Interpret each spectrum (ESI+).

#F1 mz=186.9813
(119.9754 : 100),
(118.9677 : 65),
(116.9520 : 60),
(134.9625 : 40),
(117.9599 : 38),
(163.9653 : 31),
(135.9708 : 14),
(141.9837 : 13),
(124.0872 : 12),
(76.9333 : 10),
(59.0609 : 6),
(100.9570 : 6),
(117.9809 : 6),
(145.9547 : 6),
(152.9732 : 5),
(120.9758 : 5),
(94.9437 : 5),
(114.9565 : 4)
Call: Reads as inorganic or metal-containing ion. RT = 465 s

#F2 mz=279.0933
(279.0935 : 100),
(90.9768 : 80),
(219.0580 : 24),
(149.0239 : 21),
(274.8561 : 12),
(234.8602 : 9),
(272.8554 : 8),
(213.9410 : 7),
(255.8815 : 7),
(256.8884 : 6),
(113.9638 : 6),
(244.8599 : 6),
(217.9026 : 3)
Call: Best ion formula, uncertain: C18H16OP+. A better scan would help confirm this. Some main peaks are unassigned, so the spectrum may be mixed. RT = 465 s

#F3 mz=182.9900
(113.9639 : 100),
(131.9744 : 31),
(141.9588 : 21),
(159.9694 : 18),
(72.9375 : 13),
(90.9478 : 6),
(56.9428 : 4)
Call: Reads as inorganic or metal-containing ion. RT = 465 s

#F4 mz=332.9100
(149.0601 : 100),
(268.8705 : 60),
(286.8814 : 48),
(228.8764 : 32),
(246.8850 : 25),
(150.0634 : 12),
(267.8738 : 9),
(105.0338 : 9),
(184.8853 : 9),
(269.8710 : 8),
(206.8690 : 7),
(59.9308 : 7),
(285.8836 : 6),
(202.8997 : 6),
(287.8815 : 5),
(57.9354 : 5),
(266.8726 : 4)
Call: Reads as inorganic or metal-containing ion. RT = 466 s

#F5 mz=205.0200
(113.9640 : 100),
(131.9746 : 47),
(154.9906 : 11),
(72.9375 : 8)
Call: Reads as inorganic or metal-containing ion. RT = 466 s

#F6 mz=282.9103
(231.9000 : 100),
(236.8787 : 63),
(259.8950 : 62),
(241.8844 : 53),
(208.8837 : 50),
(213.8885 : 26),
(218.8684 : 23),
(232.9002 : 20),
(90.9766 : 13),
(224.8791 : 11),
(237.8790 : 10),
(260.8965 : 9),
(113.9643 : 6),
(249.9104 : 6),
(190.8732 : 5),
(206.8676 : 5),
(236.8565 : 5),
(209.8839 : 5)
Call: Reads as inorganic or metal-containing ion. RT = 466 s

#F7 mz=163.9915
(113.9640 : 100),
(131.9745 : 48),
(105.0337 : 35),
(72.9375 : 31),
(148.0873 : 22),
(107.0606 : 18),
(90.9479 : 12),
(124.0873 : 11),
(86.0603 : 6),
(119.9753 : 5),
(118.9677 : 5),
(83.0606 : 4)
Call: Reads as inorganic or metal-containing ion. RT = 466 s

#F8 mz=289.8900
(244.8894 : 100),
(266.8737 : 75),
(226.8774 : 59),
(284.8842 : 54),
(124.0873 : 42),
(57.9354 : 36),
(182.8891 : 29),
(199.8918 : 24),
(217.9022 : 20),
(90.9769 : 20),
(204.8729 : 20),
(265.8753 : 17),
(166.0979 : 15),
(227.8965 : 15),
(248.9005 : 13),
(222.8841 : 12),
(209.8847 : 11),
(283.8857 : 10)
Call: Reads as inorganic or metal-containing ion. RT = 466 s

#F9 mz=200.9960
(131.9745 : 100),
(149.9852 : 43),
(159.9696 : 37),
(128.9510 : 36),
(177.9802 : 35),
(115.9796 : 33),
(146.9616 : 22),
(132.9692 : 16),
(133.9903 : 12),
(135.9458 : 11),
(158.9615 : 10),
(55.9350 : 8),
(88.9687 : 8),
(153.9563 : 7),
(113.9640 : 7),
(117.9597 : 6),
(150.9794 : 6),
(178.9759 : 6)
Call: Reads as inorganic or metal-containing ion. RT = 467 s

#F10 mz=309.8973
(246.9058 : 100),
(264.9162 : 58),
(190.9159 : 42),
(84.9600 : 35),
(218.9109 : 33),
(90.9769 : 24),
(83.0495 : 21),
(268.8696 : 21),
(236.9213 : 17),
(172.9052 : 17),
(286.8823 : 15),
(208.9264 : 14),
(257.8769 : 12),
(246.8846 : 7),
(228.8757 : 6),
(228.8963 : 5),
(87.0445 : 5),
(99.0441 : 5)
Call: Likely iron adduct ion: FeC5H4NO9S+. RT = 467 s

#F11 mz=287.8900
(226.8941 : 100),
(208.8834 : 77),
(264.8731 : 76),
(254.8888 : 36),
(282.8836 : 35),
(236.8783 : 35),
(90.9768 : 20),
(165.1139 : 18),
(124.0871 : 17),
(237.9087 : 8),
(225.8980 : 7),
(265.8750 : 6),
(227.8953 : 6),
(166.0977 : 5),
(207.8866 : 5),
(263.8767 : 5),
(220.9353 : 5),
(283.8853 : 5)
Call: Reads as inorganic or metal-containing ion. RT = 467 s

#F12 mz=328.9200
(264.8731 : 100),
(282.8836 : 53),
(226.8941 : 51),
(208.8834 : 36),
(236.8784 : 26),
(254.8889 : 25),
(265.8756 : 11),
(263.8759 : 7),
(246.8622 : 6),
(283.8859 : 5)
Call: Reads as inorganic or metal-containing ion. RT = 467 s

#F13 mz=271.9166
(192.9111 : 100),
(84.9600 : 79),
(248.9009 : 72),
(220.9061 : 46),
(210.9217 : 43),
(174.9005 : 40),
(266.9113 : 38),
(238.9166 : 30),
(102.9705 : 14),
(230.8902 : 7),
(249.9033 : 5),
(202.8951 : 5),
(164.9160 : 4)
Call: Reads as inorganic or metal-containing ion. RT = 468 s

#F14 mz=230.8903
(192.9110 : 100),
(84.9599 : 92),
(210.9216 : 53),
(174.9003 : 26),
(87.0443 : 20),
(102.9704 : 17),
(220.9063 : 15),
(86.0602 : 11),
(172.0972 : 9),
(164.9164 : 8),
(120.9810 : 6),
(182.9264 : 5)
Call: Reads as inorganic or metal-containing ion. RT = 468 s

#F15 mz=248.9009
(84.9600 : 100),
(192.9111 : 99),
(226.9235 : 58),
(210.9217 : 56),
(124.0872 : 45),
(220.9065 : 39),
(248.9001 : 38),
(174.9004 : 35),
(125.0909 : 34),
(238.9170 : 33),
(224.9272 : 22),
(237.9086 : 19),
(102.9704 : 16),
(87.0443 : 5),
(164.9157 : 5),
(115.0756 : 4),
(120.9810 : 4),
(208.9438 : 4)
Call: Reads as inorganic or metal-containing ion. RT = 468 s

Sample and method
Organism or sample type: Homo sapiens
Acquired on: Q Exactive
Study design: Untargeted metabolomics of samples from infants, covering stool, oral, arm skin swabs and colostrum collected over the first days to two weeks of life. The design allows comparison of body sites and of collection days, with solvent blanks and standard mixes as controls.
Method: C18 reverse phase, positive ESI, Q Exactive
Material: arm skin swab
Extract: ethanol-water (9:1)
Keywords: SEED, untargeted metabolomics, fecal
